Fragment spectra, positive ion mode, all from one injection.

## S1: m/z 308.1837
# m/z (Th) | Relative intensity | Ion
308.1823 | 114 | 
290.2109 | 140 | 
249.1111 | 255 | C14H17O4+ (loss of C3H9N)
173.0950 | 112 | C12H13O+
165.0913 | 302 | C10H13O2+
148.0818 | 97 | 
147.1158 | 145 | C11H15+
147.0803 | 828 | C10H11O+
144.1023 | 220 | C7H14NO2+
137.0928 | 82 | 
133.1000 | 92 | C10H13+
133.0653 | 80 | C9H9O+
131.0482 | 385 | C9H7O+
123.0425 | 202 | C7H7O2+
121.1009 | 135 | C9H13+
119.0861 | 97 | C9H11+
107.0475 | 196 | C7H7O+
105.0702 | 79 | C8H9+
99.0431 | 94 | C5H7O2+
98.9750 | 108 | 
95.0846 | 105 | C7H11+
85.0286 | 999 | C4H5O2+
Annotation: Tentative composition C17H26NO4+. (p = 0.58). Retention time: 245 s.

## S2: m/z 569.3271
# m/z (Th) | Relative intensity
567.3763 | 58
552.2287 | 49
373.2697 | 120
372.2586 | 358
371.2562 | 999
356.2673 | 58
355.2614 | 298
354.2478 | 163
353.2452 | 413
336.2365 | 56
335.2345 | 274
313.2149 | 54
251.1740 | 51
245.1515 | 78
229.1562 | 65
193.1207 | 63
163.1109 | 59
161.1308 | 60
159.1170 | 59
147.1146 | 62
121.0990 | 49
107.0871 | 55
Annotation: Tentative composition C30H49O10+. Retention time: 247 s.

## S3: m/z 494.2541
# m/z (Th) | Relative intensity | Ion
480.2736 | 137 | 
462.2650 | 833 | 
355.2606 | 155 | C24H35O2+
337.2504 | 759 | C24H33O+
319.2408 | 291 | C24H31+
253.1952 | 113 | C19H25+
227.1784 | 141 | C17H23+
227.1408 | 178 | C16H19O+
213.1613 | 259 | 
209.1301 | 154 | 
208.0621 | 339 | 
201.1634 | 107 | C15H21+
199.1473 | 269 | C15H19+
185.1310 | 142 | C14H17+
173.1320 | 151 | C13H17+
161.1323 | 163 | C12H17+
159.1163 | 229 | C12H15+
157.1001 | 128 | C12H13+
147.1158 | 206 | C11H15+
145.1003 | 136 | C11H13+
133.1002 | 125 | C10H13+
126.0213 | 999 | C2H8NO3S+
Annotation: Tentative composition C26H40NO6S+. Another ion of the same compound would help confirm this. (p = 0.55). Retention time: 262 s.

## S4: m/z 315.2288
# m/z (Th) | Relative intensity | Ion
315.2258 | 44 | 
297.2192 | 71 | C21H29O+ (loss of H2O)
279.2050 | 28 | 
255.2076 | 41 | 
255.1096 | 26 | 
209.0581 | 124 | 
173.1315 | 33 | 
161.1310 | 63 | C12H17+
159.1150 | 46 | 
157.0998 | 29 | 
150.0622 | 81 | 
149.0587 | 999 | C9H9O2+
147.1162 | 50 | C11H15+
145.1001 | 45 | C11H13+
133.1020 | 26 | 
131.0861 | 27 | 
121.0273 | 66 | C7H5O2+
107.0848 | 44 | C8H11+
107.0486 | 37 | 
105.0335 | 347 | C7H5O+
98.9762 | 35 | 
95.0855 | 31 | 
Annotation: Tentative composition C21H31O2+. (p = 0.71). Retention time: 275 s.

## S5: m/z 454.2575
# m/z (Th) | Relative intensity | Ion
355.2587 | 147 | 
297.2184 | 415 | C21H29O+
280.2090 | 130 | 
279.2068 | 847 | 
254.1969 | 162 | 
253.1920 | 999 | 
223.1441 | 136 | 
213.1620 | 177 | C16H21+
211.1444 | 194 | 
209.1296 | 123 | 
197.1317 | 120 | C15H17+
186.0555 | 203 | C11H8NO2+
171.1149 | 185 | 
169.0987 | 121 | 
159.1159 | 358 | C12H15+
157.0996 | 118 | C12H13+
147.1159 | 206 | C11H15+
145.1007 | 223 | C11H13+
133.1017 | 140 | C10H13+
131.0837 | 152 | 
109.0994 | 111 | 
105.0702 | 115 | C8H9+
Annotation: Tentative composition C24H40NO5S+. A better scan would help confirm this. (p = 0.59). Retention time: 277 s.

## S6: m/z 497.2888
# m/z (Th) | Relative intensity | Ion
396.2832 | 62 | 
381.3132 | 80 | 
351.1620 | 122 | 
283.2383 | 69 | 
262.1127 | 152 | 
261.1079 | 999 | C13H18NaO4+
260.0968 | 50 | 
259.0914 | 235 | C13H16NaO4+
255.2069 | 67 | 
253.1931 | 148 | 
213.1624 | 49 | 
199.1471 | 55 | 
161.1313 | 89 | 
159.1147 | 102 | 
157.1007 | 78 | 
147.1168 | 55 | C11H15+
145.0999 | 84 | 
133.1005 | 144 | 
131.0854 | 48 | C10H11+
126.0208 | 109 | 
121.1008 | 56 | 
109.1015 | 61 | C8H13+
Annotation: Tentative composition C28H42NaO6+. (p = 0.58). Retention time: 281 s.
Possible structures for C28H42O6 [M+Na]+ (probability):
Ambruticin, CCC1OC(C(C)=CC(C)C=CC2C(C)C2C=CC2OC(CC(=O)O)CC(O)C2O)CC=C1C (0.47)
not listed (0.53)

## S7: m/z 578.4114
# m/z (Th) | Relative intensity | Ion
578.4120 | 604 | C32H56N3O6+ precursor
562.4088 | 71 | 
561.4044 | 381 | 
560.4009 | 999 | C32H54N3O5+ (loss of H2O)
543.3962 | 161 | 
542.3906 | 428 | C32H52N3O4+ (loss of 2 H2O)
538.2462 | 52 | 
480.3842 | 53 | C27H50N3O4+ (loss of C5H6O2)
396.2886 | 66 | C21H38N3O4+
339.2662 | 118 | 
338.1037 | 73 | 
337.1024 | 265 | 
267.1507 | 41 | C17H19N2O+
261.1083 | 186 | C10H17N2O6+
205.1360 | 89 | 
204.1328 | 583 | C8H18N3O3+
148.1158 | 40 | 
147.1124 | 569 | C6H15N2O2+
141.1017 | 289 | C7H13N2O+
130.0844 | 187 | 
126.0236 | 41 | 
84.0815 | 170 | C5H10N+
Annotation: C32H56N3O6+; most likely C32H55N3O6 as [M+H]+. No structure assigned. A better scan would help confirm this. (p = 0.76). Retention time: 286 s.
Possible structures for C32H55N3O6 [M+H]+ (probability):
CC(CCC(=O)NCC(=O)NC(CCCCN)C(=O)O)C1CCC2C3CCC4CC(O)CCC4(C)C3CC(O)C12C (0.15)
CC(CCC(=O)NCC(=O)NC(CCCCN)C(=O)O)C1CCC2C3CC(O)C4CC(O)CCC4(C)C3CCC12C (in silico) (0.05)
CC(CCC(=O)NCC(=O)NC(CCCCN)C(=O)O)C1CCC2C3C(O)CC4CC(O)CCC4(C)C3CCC12C (in silico) (0.04)
not listed (0.76)

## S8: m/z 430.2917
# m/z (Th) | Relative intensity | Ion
413.2854 | 199 | 
412.2814 | 839 | C26H38NO3+ (loss of H2O)
338.2523 | 246 | 
337.2505 | 999 | C24H33O+ (loss of C2H7NO3)
319.2392 | 556 | C24H31+
235.1327 | 179 | C14H19O3+
227.1778 | 318 | C17H23+
227.1413 | 468 | C16H19O+
225.1635 | 183 | C17H21+
213.1621 | 389 | C16H21+
211.1465 | 268 | C16H19+
209.1310 | 408 | C16H17+
199.1470 | 397 | C15H19+
185.1325 | 213 | C14H17+
171.1165 | 165 | C13H15+
159.1159 | 321 | C12H15+
158.0803 | 390 | C7H12NO3+
157.1007 | 207 | C12H13+
149.0585 | 416 | C9H9O2+
147.1163 | 248 | C11H15+
145.1012 | 209 | C11H13+
133.1021 | 173 | C10H13+
Annotation: Likely glycocholic acid, CC(CCC(=O)NCC(=O)O)C1CCC2C3C(O)CC4CC(O)CCC4(C)C3CC(O)C12C (C26H43NO6, [M+H-2H2O]+). (p = 0.73). Retention time: 287 s.
Possible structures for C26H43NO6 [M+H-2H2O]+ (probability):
glycocholic acid, CC(CCC(=O)NCC(=O)O)C1CCC2C3C(O)CC4CC(O)CCC4(C)C3CC(O)C12C (0.73)
CC(CCC(=O)NCC(=O)O)C1CCC2C3(O)CCC4CC(O)CCC4(C)C3CC(O)C12C (0.03)
not listed (0.24)

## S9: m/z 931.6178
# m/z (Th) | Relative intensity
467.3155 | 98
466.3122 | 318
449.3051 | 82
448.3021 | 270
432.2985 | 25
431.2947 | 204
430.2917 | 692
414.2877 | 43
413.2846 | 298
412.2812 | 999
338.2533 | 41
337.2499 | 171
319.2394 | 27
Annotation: [2M+H]+ of C26H43NO6; probably glycocholic acid, CC(CCC(=O)NCC(=O)O)C1CCC2C3C(O)CC4CC(O)CCC4(C)C3CC(O)C12C or a near isomer. Another ion of the same compound would help confirm this. (p = 0.74). Retention time: 288 s.

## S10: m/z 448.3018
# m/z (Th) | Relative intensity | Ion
414.2951 | 239 | 
412.2816 | 756 | C26H38NO3+ (loss of 2 H2O)
411.2859 | 234 | 
339.2645 | 297 | 
338.2521 | 247 | 
337.2486 | 999 | 
319.2383 | 531 | 
229.1559 | 237 | 
227.1415 | 342 | C16H19O+
213.1610 | 427 | 
211.1466 | 258 | C16H19+
209.1306 | 235 | C16H17+
201.1616 | 238 | 
199.1459 | 359 | 
187.1479 | 242 | C14H19+
171.1164 | 268 | C13H15+
161.1313 | 269 | C12H17+
159.1173 | 432 | C12H15+
158.0810 | 457 | C7H12NO3+
147.1158 | 255 | C11H15+
133.1013 | 212 | C10H13+
119.0853 | 259 | C9H11+
Annotation: Tentative composition C26H42NO5+. A better scan would help confirm this. (p = 0.80). Retention time: 289 s.

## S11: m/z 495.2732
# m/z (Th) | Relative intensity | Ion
437.1739 | 256 | 
377.1549 | 278 | 
351.3002 | 368 | 
351.1594 | 700 | C19H27O4S+
295.2398 | 219 | C22H31+
283.2390 | 518 | 
255.2076 | 391 | 
254.1986 | 226 | 
253.1933 | 853 | C19H25+
235.1297 | 331 | 
213.1595 | 248 | 
201.1616 | 240 | 
175.1116 | 341 | C12H15O+
159.1157 | 762 | C12H15+
157.1005 | 422 | C12H13+
147.1164 | 345 | C11H15+
145.1006 | 602 | C11H13+
135.1156 | 264 | C10H15+
133.0999 | 999 | C10H13+
131.0844 | 245 | C10H11+
107.0843 | 249 | C8H11+
95.0855 | 286 | C7H11+
Annotation: Tentative composition C27H43O6S+. (p = 0.54). Retention time: 294 s.

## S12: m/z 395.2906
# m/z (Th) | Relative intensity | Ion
395.2910 | 999 | C27H39O2+ precursor
254.2002 | 265 | 
253.1940 | 553 | C19H25+
239.1770 | 375 | C18H23+
213.1624 | 423 | C16H21+
211.1481 | 412 | C16H19+
199.1470 | 393 | C15H19+
197.1317 | 253 | C15H17+
185.1308 | 291 | C14H17+
183.1158 | 233 | C14H15+
173.1322 | 278 | C13H17+
171.1176 | 294 | C13H15+
159.1161 | 614 | C12H15+
157.1002 | 676 | C12H13+
147.1155 | 406 | C11H15+
145.1002 | 565 | C11H13+
143.0834 | 247 | 
133.0998 | 318 | C10H13+
131.0860 | 327 | C10H11+
121.1002 | 322 | C9H13+
105.0691 | 247 | C8H9+
95.0857 | 225 | C7H11+
Annotation: C27H39O2+; most likely C27H42O4 as [M+H-2H2O]+. No structure assigned. (p = 0.83). Retention time: 299 s.

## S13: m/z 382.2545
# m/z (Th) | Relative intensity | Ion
382.2551 | 261 | C21H36NO5+ precursor
254.1998 | 53 | 
253.1974 | 51 | C19H25+
233.1182 | 107 | 
233.0793 | 56 | 
232.1161 | 999 | C10H18NO5+
185.1329 | 51 | C14H17+
173.0409 | 76 | 
162.1131 | 99 | C7H16NO3+
161.1301 | 148 | 
159.1146 | 73 | 
145.1021 | 70 | C11H13+
144.1012 | 99 | C7H14NO2+
135.1175 | 62 | C10H15+
133.1020 | 101 | C10H13+
121.1012 | 67 | C9H13+
119.0853 | 103 | C9H11+
105.0678 | 65 | 
95.0850 | 109 | C7H11+
91.0547 | 82 | C7H7+
85.0292 | 178 | C4H5O2+
81.0712 | 76 | C6H9+
Annotation: Tentative composition C21H36NO5+. A better scan would help confirm this. (p = 0.82). Retention time: 303 s.

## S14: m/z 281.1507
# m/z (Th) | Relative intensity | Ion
281.1536 | 69 | C19H21O2+ precursor
225.0890 | 104 | C15H13O2+ (loss of C4H8)
213.0889 | 126 | C14H13O2+ (loss of C5H8)
212.0764 | 132 | 
211.0737 | 999 | C14H11O2+ (loss of C5H10)
199.0726 | 327 | 
197.0578 | 65 | C13H9O2+ (loss of C6H12)
183.0787 | 98 | C13H11O+ (loss of C6H10O)
181.0647 | 49 | C13H9O+
147.0787 | 85 | 
146.0707 | 45 | 
145.0639 | 63 | C10H9O+
135.0440 | 46 | C8H7O2+
133.0635 | 252 | C9H9O+
131.0851 | 66 | C10H11+
130.0751 | 70 | 
129.0702 | 58 | C10H9+
123.0417 | 86 | 
117.0688 | 128 | C9H9+
115.0549 | 51 | C9H7+
107.0483 | 246 | C7H7O+
105.0688 | 80 | C8H9+
Annotation: C19H21O2+; most likely C19H20O2 as [M+H]+. No structure assigned. (p = 0.86). Retention time: 306 s.
Possible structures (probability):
Oc1ccc2cc1Oc1ccc(cc1)CCCC=CCC2 as [M+H]+ (0.47)
Acerogenin B, Oc1ccc2cc1Oc1ccc(cc1)CCCCC(O)CC2 as [M+H-H2O]+ (0.04)
not listed (0.49)

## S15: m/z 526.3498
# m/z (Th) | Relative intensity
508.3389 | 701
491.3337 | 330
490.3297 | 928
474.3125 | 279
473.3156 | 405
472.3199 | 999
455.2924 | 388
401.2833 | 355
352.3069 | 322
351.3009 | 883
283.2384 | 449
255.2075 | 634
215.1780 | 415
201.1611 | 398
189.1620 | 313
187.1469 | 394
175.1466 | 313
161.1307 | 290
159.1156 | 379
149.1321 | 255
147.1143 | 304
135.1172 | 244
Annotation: C29H52NO5S+; most likely C29H51NO5S as [M+H]+. No structure assigned. Retention time: 307 s.

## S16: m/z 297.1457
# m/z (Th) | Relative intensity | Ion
225.0892 | 336 | C15H13O2+ (loss of C4H8O)
212.0759 | 169 | 
211.0734 | 999 | C14H11O2+ (loss of C5H10O)
183.0795 | 185 | C13H11O+
177.1259 | 82 | C12H17O+
165.0681 | 105 | 
155.0835 | 160 | 
144.0920 | 67 | 
135.0424 | 217 | C8H7O2+
133.0629 | 182 | 
129.0680 | 163 | 
120.0568 | 98 | 
109.1001 | 83 | C8H13+
107.0850 | 86 | C8H11+
107.0486 | 585 | C7H7O+
105.0698 | 78 | C8H9+
105.0344 | 107 | C7H5O+
95.0853 | 83 | C7H11+
93.0701 | 89 | C7H9+
91.0542 | 110 | C7H7+
81.0698 | 69 | C6H9+
79.0547 | 75 | C6H7+
Annotation: C19H21O3+; most likely C19H20O3 as [M+H]+. No structure assigned. (p = 0.80). Retention time: 309 s.

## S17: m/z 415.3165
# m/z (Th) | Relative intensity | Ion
415.3191 | 139 | C27H43O3+ precursor
397.3041 | 141 | 
341.2823 | 197 | C24H37O+ (loss of C3H6O2)
323.2700 | 238 | C24H35+ (loss of C3H8O3)
213.1602 | 139 | 
201.1622 | 167 | C15H21+
195.1356 | 181 | 
191.1764 | 192 | 
161.1323 | 188 | C12H17+
159.1142 | 185 | 
149.1300 | 189 | 
147.1156 | 139 | C11H15+
137.1312 | 999 | C10H17+
135.1154 | 518 | C10H15+
133.1009 | 247 | C10H13+
121.1006 | 293 | C9H13+
119.0831 | 146 | 
117.0546 | 310 | C5H9O3+
109.1009 | 173 | C8H13+
107.0852 | 214 | C8H11+
95.0855 | 415 | C7H11+
81.0694 | 130 | C6H9+
Annotation: Tentative composition C27H43O3+. (p = 0.56). Retention time: 311 s.

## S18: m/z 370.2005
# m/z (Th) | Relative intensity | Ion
355.2606 | 299 | 
324.1939 | 185 | 
310.1789 | 340 | 
189.1627 | 999 | C14H21+
179.1061 | 168 | C11H15O2+
161.1291 | 260 | 
147.1148 | 363 | 
147.0793 | 212 | C10H11O+
145.0999 | 172 | C11H13+
133.0999 | 822 | C10H13+
132.0094 | 533 | 
129.0690 | 169 | C10H9+
123.1148 | 244 | 
122.0264 | 195 | C3H8NO2S+
121.1004 | 257 | C9H13+
119.0852 | 972 | C9H11+
105.0691 | 979 | C8H9+
95.0852 | 290 | C7H11+
93.0678 | 229 | 
91.0538 | 503 | C7H7+
81.0694 | 172 | C6H9+
79.0543 | 195 | C6H7+
Annotation: C19H32NO4S+; most likely C19H31NO4S as [M+H]+. No structure assigned. A better scan would help confirm this. (p = 0.74). Retention time: 313 s.

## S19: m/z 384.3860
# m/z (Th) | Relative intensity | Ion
384.3850 | 457 | C24H50NO2+ precursor
366.3761 | 999 | C24H48NO+ (loss of H2O)
349.3462 | 200 | C24H45O+ (loss of H2O + NH3)
331.3367 | 178 | C24H43+ (loss of 2 H2O + NH3)
324.3636 | 205 | C22H46N+ (loss of C2H4O2)
149.1338 | 277 | C11H17+
139.1120 | 161 | C9H15O+
135.1167 | 270 | C10H15+
128.1081 | 224 | C7H14NO+
125.0985 | 169 | 
121.1022 | 333 | C9H13+
114.0923 | 470 | C6H12NO+
111.1184 | 219 | C8H15+
111.0834 | 272 | 
109.1017 | 215 | C8H13+
107.0869 | 347 | C8H11+
100.0767 | 291 | C5H10NO+
97.1024 | 500 | C7H13+
97.0655 | 185 | C6H9O+
95.0858 | 225 | C7H11+
83.0867 | 608 | C6H11+
81.0720 | 176 | 
Annotation: Tentative composition C24H50NO2+. (p = 0.54). Retention time: 591 s.

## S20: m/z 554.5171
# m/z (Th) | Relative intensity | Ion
552.4474 | 34 | 
551.7075 | 39 | 
551.6353 | 36 | 
551.3770 | 55 | 
536.5065 | 52 | C34H66NO3+ (loss of H2O)
518.4919 | 34 | 
301.1783 | 44 | 
283.2816 | 41 | 
282.2795 | 270 | C18H36NO+
268.2716 | 32 | 
265.2722 | 226 | 
264.2702 | 999 | C18H34N+
254.2454 | 38 | 
252.2690 | 126 | C17H34N+
249.0653 | 39 | 
236.2400 | 72 | C16H30N+
174.0713 | 38 | 
142.9396 | 402 | 
Annotation: C34H68NO4+; most likely C34H67NO4 as [M+H]+. No structure assigned. A better scan would help confirm this. (p = 0.89). Retention time: 595 s.

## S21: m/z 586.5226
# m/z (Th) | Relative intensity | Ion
568.5203 | 36 | 
559.0191 | 38 | 
558.0178 | 233 | 
550.5066 | 26 | 
475.9955 | 23 | 
283.2843 | 55 | 
282.2791 | 129 | C18H36NO+
265.2729 | 151 | 
264.2700 | 999 | C18H34N+
264.2180 | 28 | 
252.2690 | 87 | C17H34N+
177.1290 | 26 | 
175.1306 | 21 | 
174.0721 | 21 | 
117.0925 | 45 | C6H13O2+
87.0437 | 23 | 
Annotation: C38H68NO3+; most likely C38H67NO3 as [M+H]+. No structure assigned. A better scan would help confirm this. (p = 0.91). Retention time: 624 s.

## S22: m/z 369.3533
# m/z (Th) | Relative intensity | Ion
369.3536 | 347 | C27H45+ precursor
215.1819 | 164 | C16H23+
201.1660 | 105 | C15H21+
175.1491 | 308 | C13H19+
163.1496 | 95 | C12H19+
161.1337 | 703 | C12H17+
159.1178 | 105 | C12H15+
149.1330 | 227 | C11H17+
148.1201 | 148 | 
147.1182 | 999 | C11H15+
145.1031 | 117 | C11H13+
135.1176 | 378 | C10H15+
133.1021 | 243 | C10H13+
123.1181 | 147 | C9H15+
121.1021 | 151 | C9H13+
119.0864 | 219 | C9H11+
109.1022 | 441 | C8H13+
107.0856 | 160 | C8H11+
105.0717 | 143 | C8H9+
95.0871 | 311 | C7H11+
93.0716 | 162 | C7H9+
81.0721 | 146 | 
Annotation: Tentative composition C27H45+. May be an in-source fragment. (p = 0.56). Retention time: 632 s.

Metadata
Organism or sample type: Homo sapiens
Mass spectrometer: maXis
Preparation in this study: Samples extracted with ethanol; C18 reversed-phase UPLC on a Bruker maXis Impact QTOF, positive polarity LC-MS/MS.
Material: feces
Clinical group: healthy late preterm infant
Method: C18 RP-UPLC maXis Impact positive mode
